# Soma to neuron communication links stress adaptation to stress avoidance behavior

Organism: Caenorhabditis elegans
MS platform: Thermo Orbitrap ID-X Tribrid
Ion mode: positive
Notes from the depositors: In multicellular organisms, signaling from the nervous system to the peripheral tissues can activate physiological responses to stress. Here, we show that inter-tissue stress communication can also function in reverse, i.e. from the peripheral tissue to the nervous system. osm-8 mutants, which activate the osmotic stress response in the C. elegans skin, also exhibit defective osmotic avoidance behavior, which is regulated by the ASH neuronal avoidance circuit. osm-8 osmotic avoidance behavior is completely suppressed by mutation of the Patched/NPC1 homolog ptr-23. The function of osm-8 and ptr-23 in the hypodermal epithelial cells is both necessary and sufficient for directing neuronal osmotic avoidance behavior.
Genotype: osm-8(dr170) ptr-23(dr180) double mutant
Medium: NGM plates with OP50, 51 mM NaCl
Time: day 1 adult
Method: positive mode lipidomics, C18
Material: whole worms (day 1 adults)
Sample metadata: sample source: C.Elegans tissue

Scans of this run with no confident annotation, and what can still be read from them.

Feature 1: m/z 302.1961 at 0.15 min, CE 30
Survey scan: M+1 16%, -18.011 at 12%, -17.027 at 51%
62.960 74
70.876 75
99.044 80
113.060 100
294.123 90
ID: Tentative composition C15H28NO5+. Some main peaks are unassigned, so the spectrum may be mixed.

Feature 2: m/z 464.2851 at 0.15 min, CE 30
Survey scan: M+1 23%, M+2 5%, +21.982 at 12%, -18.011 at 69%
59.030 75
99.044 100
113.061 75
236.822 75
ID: Tentative composition C22H42NO9+. This ion alone may not settle the call.

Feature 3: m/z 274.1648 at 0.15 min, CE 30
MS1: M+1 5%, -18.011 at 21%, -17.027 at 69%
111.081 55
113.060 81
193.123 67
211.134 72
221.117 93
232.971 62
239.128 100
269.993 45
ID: Ion C13H24NO5+, likely [M+NH4]+ of C13H20O5; structure open.

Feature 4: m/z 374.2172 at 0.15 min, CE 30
63.967 46
88.112 100
97.064 58 C6H9O+
361.978 49
ID: Tentative composition C18H32NO7+. A better scan would help confirm this. The spectrum may be mixed.

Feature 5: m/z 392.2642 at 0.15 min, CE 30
88.112 100 C5H14N+
97.065 70 C6H9O+
99.044 43 C5H7O2+
101.059 56 C5H9O2+
113.059 42 C6H9O2+
294.853 27
339.076 31
385.184 32
ID: Tentative composition C19H38NO7+. This ion alone may not settle the call. The spectrum may be mixed.

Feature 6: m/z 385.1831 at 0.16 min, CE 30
88.112 94
97.064 87 C6H9O+
137.058 100 C6H10NaO2+
299.068 57
ID: Ion C17H30NaO8+, likely [M+Na]+ of C17H30O8; structure open. This ion alone may not settle the call. The spectrum may be mixed.

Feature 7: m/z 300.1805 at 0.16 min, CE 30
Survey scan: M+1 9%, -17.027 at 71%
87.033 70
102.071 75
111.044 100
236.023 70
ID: Tentative composition C15H26NO5+. A better scan would help confirm this. Some main peaks are unassigned, so the spectrum may be mixed.

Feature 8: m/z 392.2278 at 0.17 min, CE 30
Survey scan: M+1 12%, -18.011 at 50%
74.096 36 C4H12N+
88.112 97 C5H14N+
97.065 57 C6H9O+
99.044 64 C5H7O2+
113.060 48 C6H9O2+
115.076 47 C6H11O2+
149.024 100 C8H5O3+
215.060 35
ID: Tentative composition C18H34NO8+.

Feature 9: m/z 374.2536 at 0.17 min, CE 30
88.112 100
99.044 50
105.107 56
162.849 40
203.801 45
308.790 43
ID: Tentative composition C19H36NO6+. Some main peaks are unassigned, so the spectrum may be mixed. The spectrum may be mixed.

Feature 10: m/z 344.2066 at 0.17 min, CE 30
51.986 26
73.001 30
88.112 100 C5H14N+
123.080 33 C8H11O+
ID: Tentative composition C17H30NO6+. A better scan would help confirm this. The spectrum may be mixed.

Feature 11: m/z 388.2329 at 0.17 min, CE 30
62.968 18
88.112 100 C5H14N+
123.080 23 C8H11O+
163.961 20
ID: Tentative composition C19H34NO7+. A better scan would help confirm this. The spectrum may be mixed.

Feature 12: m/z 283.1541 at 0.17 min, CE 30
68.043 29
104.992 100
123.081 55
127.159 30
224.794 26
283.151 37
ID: Tentative composition C15H23O5+. This ion alone may not settle the call. Some main peaks are unassigned, so the spectrum may be mixed. The spectrum may be mixed.

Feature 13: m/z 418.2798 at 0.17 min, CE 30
88.112 100 C5H14N+
91.045 33
97.064 61 C6H9O+
123.081 48 C8H11O+
192.201 36
ID: Tentative composition C21H40NO7+. The spectrum may be mixed.

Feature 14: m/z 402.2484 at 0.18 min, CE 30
88.112 100 C5H14N+
102.128 68 C6H16N+
119.017 28
169.084 30
205.120 26
239.731 31
319.032 27
ID: Tentative composition C20H36NO7+. This ion alone may not settle the call. The spectrum may be mixed.

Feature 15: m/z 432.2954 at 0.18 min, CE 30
88.112 100 C5H14N+
99.044 29 C5H7O2+
153.910 19
194.009 21
256.824 21
321.844 24
ID: Tentative composition C22H42NO7+. A better scan would help confirm this. The spectrum may be mixed.

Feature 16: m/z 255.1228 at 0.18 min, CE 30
63.942 56
69.932 59
97.065 93 C6H9O+
111.044 100 C6H7O2+
167.107 74 C10H15O2+
238.933 58
ID: Ion C13H19O5+, likely [M+H]+ of C13H18O5; structure open. A better scan would help confirm this. The spectrum may be mixed.
